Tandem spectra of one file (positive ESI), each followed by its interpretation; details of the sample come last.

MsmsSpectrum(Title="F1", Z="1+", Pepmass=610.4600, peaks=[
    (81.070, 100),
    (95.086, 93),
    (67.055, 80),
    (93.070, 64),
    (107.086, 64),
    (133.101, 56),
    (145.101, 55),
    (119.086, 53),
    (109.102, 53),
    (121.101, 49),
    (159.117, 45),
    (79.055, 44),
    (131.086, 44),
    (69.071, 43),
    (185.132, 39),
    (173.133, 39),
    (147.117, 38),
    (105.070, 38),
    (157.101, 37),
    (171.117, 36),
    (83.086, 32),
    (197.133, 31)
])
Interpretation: By mass alone: 173.133 C13H17+, 171.117 C13H15+, 159.117 C12H15+, 157.101 C12H13+, 131.086 C10H11+, 119.086 C9H11+, 109.102 C8H13+, 107.086 C8H11+, 105.070 C8H9+, 95.086 C7H11+, 93.070 C7H9+, 83.086 C6H11+, 81.070 C6H9+, 79.055 C6H7+, 69.071 C5H9+, 67.055 C5H7+. Elutes at 451 s.

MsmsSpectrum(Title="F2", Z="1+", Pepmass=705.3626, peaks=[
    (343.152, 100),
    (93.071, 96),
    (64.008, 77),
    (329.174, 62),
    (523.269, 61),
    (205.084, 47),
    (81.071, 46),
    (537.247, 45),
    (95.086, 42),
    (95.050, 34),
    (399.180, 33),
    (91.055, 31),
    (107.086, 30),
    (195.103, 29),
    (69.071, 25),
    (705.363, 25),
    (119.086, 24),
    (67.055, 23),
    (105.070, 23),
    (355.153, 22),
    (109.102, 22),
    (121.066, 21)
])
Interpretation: By mass alone: 121.066 C8H9O+, 119.086 C9H11+, 109.102 C8H13+, 107.086 C8H11+, 105.070 C8H9+, 95.086 C7H11+, 95.050 C6H7O+, 93.071 C7H9+. Elutes at 453 s.

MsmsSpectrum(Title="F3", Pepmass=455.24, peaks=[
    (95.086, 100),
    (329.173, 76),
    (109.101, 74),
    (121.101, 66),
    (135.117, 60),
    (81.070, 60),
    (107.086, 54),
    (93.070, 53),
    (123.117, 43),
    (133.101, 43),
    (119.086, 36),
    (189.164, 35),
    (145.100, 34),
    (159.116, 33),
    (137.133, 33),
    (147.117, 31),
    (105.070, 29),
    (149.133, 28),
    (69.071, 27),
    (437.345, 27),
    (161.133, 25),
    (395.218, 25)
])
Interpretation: By mass alone: 161.133 C12H17+, 149.133 C11H17+, 137.133 C10H17+, 119.086 C9H11+, 109.101 C8H13+, 107.086 C8H11+, 105.070 C8H9+, 95.086 C7H11+, 93.070 C7H9+, 81.070 C6H9+, 69.071 C5H9+. Elutes at 429 s.

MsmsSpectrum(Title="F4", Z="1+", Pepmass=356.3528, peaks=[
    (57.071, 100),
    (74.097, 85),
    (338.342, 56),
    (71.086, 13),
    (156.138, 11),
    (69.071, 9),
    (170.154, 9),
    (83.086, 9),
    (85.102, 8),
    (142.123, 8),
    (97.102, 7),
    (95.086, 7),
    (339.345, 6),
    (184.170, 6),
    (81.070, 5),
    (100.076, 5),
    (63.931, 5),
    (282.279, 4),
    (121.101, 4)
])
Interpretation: By mass alone: 170.154 C10H20NO+, 156.138 C9H18NO+, 142.123 C8H16NO+, 100.076 C5H10NO+, 97.102 C7H13+, 95.086 C7H11+, 85.102 C6H13+, 83.086 C6H11+, 81.070 C6H9+, 74.097 C4H12N+, 71.086 C5H11+, 69.071 C5H9+. Elutes at 474 s.

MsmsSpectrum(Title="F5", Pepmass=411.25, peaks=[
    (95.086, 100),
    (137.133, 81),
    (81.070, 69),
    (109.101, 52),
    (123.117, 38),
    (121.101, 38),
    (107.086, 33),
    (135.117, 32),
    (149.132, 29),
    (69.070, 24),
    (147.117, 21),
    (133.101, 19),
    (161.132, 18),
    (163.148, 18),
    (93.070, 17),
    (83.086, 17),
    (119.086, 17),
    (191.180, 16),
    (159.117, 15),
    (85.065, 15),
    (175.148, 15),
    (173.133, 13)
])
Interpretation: By mass alone: 173.133 C13H17+, 163.148 C12H19+, 161.132 C12H17+, 159.117 C12H15+, 149.132 C11H17+, 137.133 C10H17+, 119.086 C9H11+, 109.101 C8H13+, 107.086 C8H11+, 95.086 C7H11+, 93.070 C7H9+, 85.065 C5H9O+, 83.086 C6H11+, 81.070 C6H9+, 69.070 C5H9+. Elutes at 472 s.

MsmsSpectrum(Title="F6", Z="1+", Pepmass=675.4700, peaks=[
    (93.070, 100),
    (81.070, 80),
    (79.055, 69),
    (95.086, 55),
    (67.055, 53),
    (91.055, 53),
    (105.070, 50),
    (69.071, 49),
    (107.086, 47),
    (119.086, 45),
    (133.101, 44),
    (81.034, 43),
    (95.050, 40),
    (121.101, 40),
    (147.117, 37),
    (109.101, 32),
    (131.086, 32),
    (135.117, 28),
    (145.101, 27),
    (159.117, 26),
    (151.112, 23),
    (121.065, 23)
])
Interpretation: By mass alone: 159.117 C12H15+, 151.112 C10H15O+, 131.086 C10H11+, 121.065 C8H9O+, 119.086 C9H11+, 109.101 C8H13+, 107.086 C8H11+, 105.070 C8H9+, 95.086 C7H11+, 95.050 C6H7O+, 93.070 C7H9+, 91.055 C7H7+, 81.070 C6H9+, 81.034 C5H5O+, 79.055 C6H7+, 69.071 C5H9+, 67.055 C5H7+. Often a marker: 91.055 (benzyl or tropylium); isomers are possible. Elutes at 469 s.

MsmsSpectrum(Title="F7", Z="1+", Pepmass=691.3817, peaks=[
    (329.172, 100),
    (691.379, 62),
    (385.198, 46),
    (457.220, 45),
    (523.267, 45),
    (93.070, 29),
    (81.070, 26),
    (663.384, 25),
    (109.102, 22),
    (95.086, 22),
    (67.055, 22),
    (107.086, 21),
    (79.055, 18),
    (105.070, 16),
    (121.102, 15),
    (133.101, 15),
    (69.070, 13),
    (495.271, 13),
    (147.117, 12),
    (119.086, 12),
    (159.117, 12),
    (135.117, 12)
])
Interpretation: By mass alone: 159.117 C12H15+, 119.086 C9H11+, 109.102 C8H13+, 107.086 C8H11+, 105.070 C8H9+, 95.086 C7H11+, 93.070 C7H9+, 81.070 C6H9+, 79.055 C6H7+, 69.070 C5H9+, 67.055 C5H7+. Elutes at 441 s.

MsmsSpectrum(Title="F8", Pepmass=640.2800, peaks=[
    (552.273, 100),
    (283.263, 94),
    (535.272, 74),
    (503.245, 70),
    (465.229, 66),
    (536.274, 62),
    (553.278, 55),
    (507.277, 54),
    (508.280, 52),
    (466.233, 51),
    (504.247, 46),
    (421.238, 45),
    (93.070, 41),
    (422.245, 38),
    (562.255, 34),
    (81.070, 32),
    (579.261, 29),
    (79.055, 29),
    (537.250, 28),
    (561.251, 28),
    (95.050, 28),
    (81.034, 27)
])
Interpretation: By mass alone: 95.050 C6H7O+, 93.070 C7H9+, 81.070 C6H9+, 81.034 C5H5O+, 79.055 C6H7+. Elutes at 471 s.

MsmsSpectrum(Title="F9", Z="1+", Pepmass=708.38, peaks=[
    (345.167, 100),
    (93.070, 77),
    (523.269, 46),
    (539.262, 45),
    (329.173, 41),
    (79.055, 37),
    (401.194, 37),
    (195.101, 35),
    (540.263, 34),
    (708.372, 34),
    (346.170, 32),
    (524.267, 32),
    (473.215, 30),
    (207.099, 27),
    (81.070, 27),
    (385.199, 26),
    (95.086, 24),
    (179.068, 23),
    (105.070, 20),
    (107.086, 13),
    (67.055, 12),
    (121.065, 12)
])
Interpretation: By mass alone: 121.065 C8H9O+, 107.086 C8H11+, 105.070 C8H9+, 95.086 C7H11+, 93.070 C7H9+, 81.070 C6H9+, 79.055 C6H7+, 67.055 C5H7+. Elutes at 444 s.

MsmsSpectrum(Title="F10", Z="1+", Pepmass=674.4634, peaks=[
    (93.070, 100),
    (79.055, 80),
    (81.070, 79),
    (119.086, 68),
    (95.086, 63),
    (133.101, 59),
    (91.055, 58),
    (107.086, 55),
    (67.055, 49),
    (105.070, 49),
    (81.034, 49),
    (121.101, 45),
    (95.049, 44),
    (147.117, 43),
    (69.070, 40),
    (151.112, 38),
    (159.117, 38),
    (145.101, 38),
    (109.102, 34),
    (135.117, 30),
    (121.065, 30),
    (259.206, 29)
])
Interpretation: By mass alone: 159.117 C12H15+, 151.112 C10H15O+, 121.065 C8H9O+, 119.086 C9H11+, 109.102 C8H13+, 107.086 C8H11+, 105.070 C8H9+, 95.086 C7H11+, 95.049 C6H7O+, 93.070 C7H9+, 91.055 C7H7+, 81.070 C6H9+, 81.034 C5H5O+, 79.055 C6H7+, 69.070 C5H9+, 67.055 C5H7+. Often a marker: 91.055 (benzyl or tropylium); isomers are possible. Elutes at 466 s.

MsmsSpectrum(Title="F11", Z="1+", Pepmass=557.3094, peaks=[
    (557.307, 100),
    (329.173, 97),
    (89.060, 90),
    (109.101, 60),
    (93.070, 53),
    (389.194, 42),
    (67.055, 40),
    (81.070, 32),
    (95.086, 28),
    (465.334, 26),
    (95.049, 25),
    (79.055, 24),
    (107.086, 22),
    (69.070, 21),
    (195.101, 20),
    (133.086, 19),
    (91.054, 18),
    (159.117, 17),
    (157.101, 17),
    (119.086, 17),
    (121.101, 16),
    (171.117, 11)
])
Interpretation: By mass alone: 171.117 C13H15+, 159.117 C12H15+, 157.101 C12H13+, 119.086 C9H11+, 109.101 C8H13+, 107.086 C8H11+, 95.086 C7H11+, 95.049 C6H7O+, 93.070 C7H9+, 91.054 C7H7+, 89.060 C4H9O2+, 81.070 C6H9+, 79.055 C6H7+, 69.070 C5H9+, 67.055 C5H7+. Often a marker: 91.054 (benzyl or tropylium), 89.060 (polyethylene glycol unit); isomers are possible. Elutes at 408 s.

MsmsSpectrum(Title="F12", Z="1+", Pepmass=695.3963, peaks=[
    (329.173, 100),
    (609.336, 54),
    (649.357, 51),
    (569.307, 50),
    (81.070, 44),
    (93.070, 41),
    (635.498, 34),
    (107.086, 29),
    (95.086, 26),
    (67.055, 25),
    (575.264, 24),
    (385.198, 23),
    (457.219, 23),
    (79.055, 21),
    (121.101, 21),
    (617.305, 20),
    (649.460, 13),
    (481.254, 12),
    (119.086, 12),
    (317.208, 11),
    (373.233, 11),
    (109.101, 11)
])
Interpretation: By mass alone: 119.086 C9H11+, 109.101 C8H13+, 107.086 C8H11+, 95.086 C7H11+, 93.070 C7H9+, 81.070 C6H9+, 79.055 C6H7+, 67.055 C5H7+. Elutes at 468 s.

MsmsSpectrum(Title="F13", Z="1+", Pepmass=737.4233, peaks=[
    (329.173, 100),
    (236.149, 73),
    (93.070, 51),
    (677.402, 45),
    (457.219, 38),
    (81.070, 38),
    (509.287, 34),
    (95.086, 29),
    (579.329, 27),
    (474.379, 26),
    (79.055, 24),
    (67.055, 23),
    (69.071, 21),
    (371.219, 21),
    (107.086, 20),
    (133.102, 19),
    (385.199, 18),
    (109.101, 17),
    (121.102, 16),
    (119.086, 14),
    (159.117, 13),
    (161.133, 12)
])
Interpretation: By mass alone: 161.133 C12H17+, 159.117 C12H15+, 119.086 C9H11+, 109.101 C8H13+, 107.086 C8H11+, 95.086 C7H11+, 93.070 C7H9+, 81.070 C6H9+, 79.055 C6H7+, 69.071 C5H9+, 67.055 C5H7+. Elutes at 472 s.

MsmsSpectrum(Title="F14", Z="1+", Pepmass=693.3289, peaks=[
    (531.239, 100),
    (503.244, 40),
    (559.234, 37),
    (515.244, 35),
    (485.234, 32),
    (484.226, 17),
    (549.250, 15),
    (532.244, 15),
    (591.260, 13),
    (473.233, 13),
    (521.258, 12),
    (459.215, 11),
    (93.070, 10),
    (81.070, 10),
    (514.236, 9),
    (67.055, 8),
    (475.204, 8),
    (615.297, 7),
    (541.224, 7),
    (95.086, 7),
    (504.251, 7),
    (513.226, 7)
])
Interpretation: By mass alone: 95.086 C7H11+, 93.070 C7H9+, 81.070 C6H9+, 67.055 C5H7+. Elutes at 460 s.

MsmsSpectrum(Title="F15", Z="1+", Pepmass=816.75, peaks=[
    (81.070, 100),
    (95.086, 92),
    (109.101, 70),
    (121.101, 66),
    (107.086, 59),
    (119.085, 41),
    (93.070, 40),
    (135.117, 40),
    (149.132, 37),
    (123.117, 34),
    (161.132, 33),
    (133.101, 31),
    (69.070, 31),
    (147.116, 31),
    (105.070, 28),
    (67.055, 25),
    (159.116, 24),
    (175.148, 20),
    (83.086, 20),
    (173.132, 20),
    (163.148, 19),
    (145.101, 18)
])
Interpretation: By mass alone: 173.132 C13H17+, 163.148 C12H19+, 159.116 C12H15+, 149.132 C11H17+, 119.085 C9H11+, 109.101 C8H13+, 107.086 C8H11+, 105.070 C8H9+, 95.086 C7H11+, 93.070 C7H9+, 83.086 C6H11+, 81.070 C6H9+, 69.070 C5H9+, 67.055 C5H7+. Elutes at 491 s.

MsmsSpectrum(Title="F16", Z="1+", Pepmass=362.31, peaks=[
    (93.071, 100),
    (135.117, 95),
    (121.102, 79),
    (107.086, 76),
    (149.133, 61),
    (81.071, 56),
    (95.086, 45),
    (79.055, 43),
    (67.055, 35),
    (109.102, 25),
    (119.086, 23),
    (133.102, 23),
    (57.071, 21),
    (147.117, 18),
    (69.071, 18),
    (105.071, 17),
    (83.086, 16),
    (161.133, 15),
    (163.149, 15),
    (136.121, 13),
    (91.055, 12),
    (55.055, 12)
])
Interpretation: By mass alone: 161.133 C12H17+, 149.133 C11H17+, 119.086 C9H11+, 109.102 C8H13+, 107.086 C8H11+, 105.071 C8H9+, 95.086 C7H11+, 93.071 C7H9+, 91.055 C7H7+, 83.086 C6H11+. Elutes at 467 s.

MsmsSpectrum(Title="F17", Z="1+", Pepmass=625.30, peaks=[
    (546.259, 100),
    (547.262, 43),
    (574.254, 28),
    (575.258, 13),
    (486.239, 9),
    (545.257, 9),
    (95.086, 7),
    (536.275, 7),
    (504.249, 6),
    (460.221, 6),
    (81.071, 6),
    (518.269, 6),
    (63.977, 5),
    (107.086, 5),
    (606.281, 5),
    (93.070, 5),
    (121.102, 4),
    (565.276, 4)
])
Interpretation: By mass alone: 107.086 C8H11+, 95.086 C7H11+, 81.071 C6H9+. Elutes at 476 s.

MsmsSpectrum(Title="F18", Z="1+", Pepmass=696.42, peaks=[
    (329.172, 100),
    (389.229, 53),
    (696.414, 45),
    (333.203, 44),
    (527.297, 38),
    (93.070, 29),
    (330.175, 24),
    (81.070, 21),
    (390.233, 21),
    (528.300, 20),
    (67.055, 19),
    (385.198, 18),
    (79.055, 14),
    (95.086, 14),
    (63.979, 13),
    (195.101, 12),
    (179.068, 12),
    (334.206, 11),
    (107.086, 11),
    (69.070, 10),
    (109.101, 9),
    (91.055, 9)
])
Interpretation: By mass alone: 109.101 C8H13+, 107.086 C8H11+, 95.086 C7H11+, 93.070 C7H9+, 91.055 C7H7+, 81.070 C6H9+, 79.055 C6H7+, 69.070 C5H9+, 67.055 C5H7+. Elutes at 446 s.

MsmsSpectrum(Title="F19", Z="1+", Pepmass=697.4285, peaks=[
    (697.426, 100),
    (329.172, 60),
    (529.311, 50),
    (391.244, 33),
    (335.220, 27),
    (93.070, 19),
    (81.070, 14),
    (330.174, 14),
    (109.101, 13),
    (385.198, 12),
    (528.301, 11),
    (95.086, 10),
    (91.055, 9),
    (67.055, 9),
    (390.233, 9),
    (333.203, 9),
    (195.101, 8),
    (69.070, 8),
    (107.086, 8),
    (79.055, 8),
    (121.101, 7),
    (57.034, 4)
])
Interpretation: By mass alone: 109.101 C8H13+, 107.086 C8H11+, 95.086 C7H11+, 93.070 C7H9+, 91.055 C7H7+, 81.070 C6H9+, 79.055 C6H7+, 69.070 C5H9+, 67.055 C5H7+, 57.034 C3H5O+. Often a marker: 91.055 (benzyl or tropylium); isomers are possible. Elutes at 445 s.

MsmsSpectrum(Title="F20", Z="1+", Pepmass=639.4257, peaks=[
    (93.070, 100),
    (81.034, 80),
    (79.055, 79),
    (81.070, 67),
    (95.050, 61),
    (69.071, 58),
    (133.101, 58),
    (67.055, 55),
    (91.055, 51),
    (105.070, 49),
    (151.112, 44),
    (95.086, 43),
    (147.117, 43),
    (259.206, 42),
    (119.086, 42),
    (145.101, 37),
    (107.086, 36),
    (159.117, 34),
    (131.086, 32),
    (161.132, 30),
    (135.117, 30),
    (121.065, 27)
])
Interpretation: By mass alone: 161.132 C12H17+, 159.117 C12H15+, 151.112 C10H15O+, 131.086 C10H11+, 121.065 C8H9O+, 119.086 C9H11+, 107.086 C8H11+, 105.070 C8H9+, 95.086 C7H11+, 95.050 C6H7O+, 93.070 C7H9+, 91.055 C7H7+, 81.070 C6H9+, 81.034 C5H5O+, 79.055 C6H7+, 69.071 C5H9+, 67.055 C5H7+. Often a marker: 91.055 (benzyl or tropylium); isomers are possible. Elutes at 466 s.

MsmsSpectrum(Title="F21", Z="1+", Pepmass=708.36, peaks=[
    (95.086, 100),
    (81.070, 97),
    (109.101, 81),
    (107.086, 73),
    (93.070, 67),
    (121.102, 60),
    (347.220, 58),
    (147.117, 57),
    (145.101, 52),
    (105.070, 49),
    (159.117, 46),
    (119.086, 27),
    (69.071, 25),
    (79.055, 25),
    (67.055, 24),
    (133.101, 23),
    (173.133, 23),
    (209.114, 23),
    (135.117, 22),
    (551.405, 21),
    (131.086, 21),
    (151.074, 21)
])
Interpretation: By mass alone: 173.133 C13H17+, 159.117 C12H15+, 131.086 C10H11+, 119.086 C9H11+, 109.101 C8H13+, 107.086 C8H11+, 105.070 C8H9+, 95.086 C7H11+, 93.070 C7H9+, 81.070 C6H9+, 79.055 C6H7+, 69.071 C5H9+, 67.055 C5H7+. Elutes at 489 s.

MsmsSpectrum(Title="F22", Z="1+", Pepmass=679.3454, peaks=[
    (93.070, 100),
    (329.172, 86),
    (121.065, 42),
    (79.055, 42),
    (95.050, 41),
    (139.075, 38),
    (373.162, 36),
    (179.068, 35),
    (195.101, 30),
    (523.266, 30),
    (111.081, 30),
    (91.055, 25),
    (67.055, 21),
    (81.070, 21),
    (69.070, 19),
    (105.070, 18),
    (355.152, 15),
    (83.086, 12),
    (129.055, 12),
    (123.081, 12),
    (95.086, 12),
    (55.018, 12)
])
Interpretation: By mass alone: 129.055 C6H9O3+, 123.081 C8H11O+, 121.065 C8H9O+, 111.081 C7H11O+, 105.070 C8H9+, 95.086 C7H11+, 95.050 C6H7O+, 93.070 C7H9+, 91.055 C7H7+, 83.086 C6H11+, 81.070 C6H9+, 79.055 C6H7+, 69.070 C5H9+, 67.055 C5H7+, 55.018 C3H3O+. Often a marker: 91.055 (benzyl or tropylium); isomers are possible. Elutes at 404 s.

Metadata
Source: Euphorbiaceae
MS platform: Q-Exactive Plus
Preparation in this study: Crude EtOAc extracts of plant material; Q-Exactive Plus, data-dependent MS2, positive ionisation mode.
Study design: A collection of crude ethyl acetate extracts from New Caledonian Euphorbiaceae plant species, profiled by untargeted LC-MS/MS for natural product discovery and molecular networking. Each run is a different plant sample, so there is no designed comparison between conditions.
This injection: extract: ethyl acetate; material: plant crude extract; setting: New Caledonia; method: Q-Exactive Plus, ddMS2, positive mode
Data set: New Caledonian Euphorbiaceae part1
